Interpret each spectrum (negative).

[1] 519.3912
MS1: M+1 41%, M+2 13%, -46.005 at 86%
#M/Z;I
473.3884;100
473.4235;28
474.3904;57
Composition C28H55O8-; not identified further. A better scan would help confirm this. Observed at 552 s.

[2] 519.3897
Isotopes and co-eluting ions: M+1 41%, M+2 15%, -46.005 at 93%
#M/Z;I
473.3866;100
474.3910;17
Composition C28H55O8-; not identified further. (p = 0.97). Observed at 550 s.
Annotated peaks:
  473.3866 = C27H53O6- (CH2O2 lost)

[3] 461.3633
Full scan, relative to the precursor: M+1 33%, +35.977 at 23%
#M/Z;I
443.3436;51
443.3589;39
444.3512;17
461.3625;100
Tentative composition C29H49O4-. Observed at 551 s.

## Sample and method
Organism or sample type: Asparagopsis taxiformis
Mass spectrometer: Bruker timsTOF
Sample: time: Spring; material: gametophyte thalli; sampling year: 2023; month: 4; chromatography: Reversed phase; Phenomenex Kinetex C18 (50 x 2.1mm,1.7um)
Study: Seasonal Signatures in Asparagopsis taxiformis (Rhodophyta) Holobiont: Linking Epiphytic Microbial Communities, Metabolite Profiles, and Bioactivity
